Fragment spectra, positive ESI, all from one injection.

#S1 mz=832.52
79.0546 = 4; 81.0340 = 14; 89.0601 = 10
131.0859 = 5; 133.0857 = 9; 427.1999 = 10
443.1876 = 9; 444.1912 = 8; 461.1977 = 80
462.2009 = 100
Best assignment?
Small ions: 89.0601 C4H9O2+, 81.0340 C5H5O+. RT = 5.9 min

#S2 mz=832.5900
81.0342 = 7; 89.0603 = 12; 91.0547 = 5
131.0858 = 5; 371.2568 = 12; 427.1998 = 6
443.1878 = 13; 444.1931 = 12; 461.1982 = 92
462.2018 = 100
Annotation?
Small ions: 131.0858 C10H11+, 89.0603 C4H9O2+, 81.0342 C5H5O+. RT = 5.9 min

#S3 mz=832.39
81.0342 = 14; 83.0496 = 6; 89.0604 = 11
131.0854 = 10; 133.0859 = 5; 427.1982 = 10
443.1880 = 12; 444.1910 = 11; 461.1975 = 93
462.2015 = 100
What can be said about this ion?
Small ions: 131.0854 C10H11+, 89.0604 C4H9O2+, 83.0496 C5H7O+, 81.0342 C5H5O+. RT = 5.9 min

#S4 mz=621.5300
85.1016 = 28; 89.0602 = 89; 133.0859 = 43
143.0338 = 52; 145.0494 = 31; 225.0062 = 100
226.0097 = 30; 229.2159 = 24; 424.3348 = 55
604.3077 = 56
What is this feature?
Small ions: 89.0602 C4H9O2+, 85.1016 C6H13+. Often a marker: 89.0602 (polyethylene glycol unit); isomers are possible. RT = 5.9 min

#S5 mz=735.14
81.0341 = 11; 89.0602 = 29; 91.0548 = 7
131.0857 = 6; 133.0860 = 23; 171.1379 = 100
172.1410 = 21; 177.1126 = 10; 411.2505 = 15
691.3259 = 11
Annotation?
Small ions: 131.0857 C10H11+, 91.0548 C7H7+, 89.0602 C4H9O2+, 81.0341 C5H5O+. Often a marker: 89.0602 (polyethylene glycol unit); isomers are possible. RT = 5.9 min

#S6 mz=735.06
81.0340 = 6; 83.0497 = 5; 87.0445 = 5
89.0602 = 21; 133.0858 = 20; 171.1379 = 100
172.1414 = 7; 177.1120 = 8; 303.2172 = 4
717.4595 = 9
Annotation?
Small ions: 89.0602 C4H9O2+, 81.0340 C5H5O+. Often a marker: 89.0602 (polyethylene glycol unit); isomers are possible. RT = 5.9 min

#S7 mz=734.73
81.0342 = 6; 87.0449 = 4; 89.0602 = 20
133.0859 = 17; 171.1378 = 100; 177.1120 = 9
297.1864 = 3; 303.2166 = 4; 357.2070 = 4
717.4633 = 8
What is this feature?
Small ions: 89.0602 C4H9O2+, 81.0342 C5H5O+. Often a marker: 89.0602 (polyethylene glycol unit); isomers are possible. RT = 5.9 min

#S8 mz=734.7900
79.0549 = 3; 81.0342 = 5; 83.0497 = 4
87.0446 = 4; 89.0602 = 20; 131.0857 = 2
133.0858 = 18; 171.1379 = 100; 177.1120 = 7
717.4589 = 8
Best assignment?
Small ions: 89.0602 C4H9O2+, 81.0342 C5H5O+. Often a marker: 89.0602 (polyethylene glycol unit); isomers are possible. RT = 5.9 min

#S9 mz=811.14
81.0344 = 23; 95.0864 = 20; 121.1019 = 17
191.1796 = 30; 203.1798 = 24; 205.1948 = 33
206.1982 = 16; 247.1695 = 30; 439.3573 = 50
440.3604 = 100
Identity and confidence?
Small ions: 121.1019 C9H13+, 95.0864 C7H11+. RT = 6.0 min

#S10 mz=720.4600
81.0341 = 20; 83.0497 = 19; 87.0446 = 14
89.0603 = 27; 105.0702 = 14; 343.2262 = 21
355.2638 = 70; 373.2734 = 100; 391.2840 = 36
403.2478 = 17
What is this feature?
Small ions: 105.0702 C8H9+, 89.0603 C4H9O2+, 87.0446 C4H7O2+, 83.0497 C5H7O+, 81.0341 C5H5O+. Often a marker: 89.0603 (polyethylene glycol unit); isomers are possible. RT = 6.0 min

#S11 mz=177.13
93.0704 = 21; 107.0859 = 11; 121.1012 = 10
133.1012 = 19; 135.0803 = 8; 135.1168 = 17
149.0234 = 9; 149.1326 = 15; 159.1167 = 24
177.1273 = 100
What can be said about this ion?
No annotation. RT = 6.0 min

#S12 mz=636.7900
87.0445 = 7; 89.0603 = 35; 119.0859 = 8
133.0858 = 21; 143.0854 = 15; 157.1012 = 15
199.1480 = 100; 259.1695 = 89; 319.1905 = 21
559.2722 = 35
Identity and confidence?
Small ions: 157.1012 C12H13+, 143.0854 C11H11+, 119.0859 C9H11+, 89.0603 C4H9O2+, 87.0445 C4H7O2+. Often a marker: 89.0603 (polyethylene glycol unit); isomers are possible. RT = 6.0 min

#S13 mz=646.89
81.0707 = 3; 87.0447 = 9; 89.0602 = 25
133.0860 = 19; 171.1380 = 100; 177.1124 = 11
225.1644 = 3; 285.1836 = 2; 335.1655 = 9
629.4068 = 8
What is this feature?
Small ions: 89.0602 C4H9O2+, 87.0447 C4H7O2+. Often a marker: 89.0602 (polyethylene glycol unit); isomers are possible. RT = 6.0 min

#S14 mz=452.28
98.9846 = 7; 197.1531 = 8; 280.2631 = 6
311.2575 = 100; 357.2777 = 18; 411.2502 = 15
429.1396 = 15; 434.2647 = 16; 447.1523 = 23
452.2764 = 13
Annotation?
Not annotated. RT = 6.1 min

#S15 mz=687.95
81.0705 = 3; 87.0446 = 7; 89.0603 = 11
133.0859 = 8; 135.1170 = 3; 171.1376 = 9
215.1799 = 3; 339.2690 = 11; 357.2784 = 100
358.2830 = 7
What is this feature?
Small ions: 89.0603 C4H9O2+, 87.0446 C4H7O2+. RT = 6.1 min

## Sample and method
Sample origin: Homo sapiens
Acquired on: Q Exactive
Study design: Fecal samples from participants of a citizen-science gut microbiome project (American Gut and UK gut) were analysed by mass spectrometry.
Run details: material: feces; method: Q Exactive
Title: AMG SeedGrant
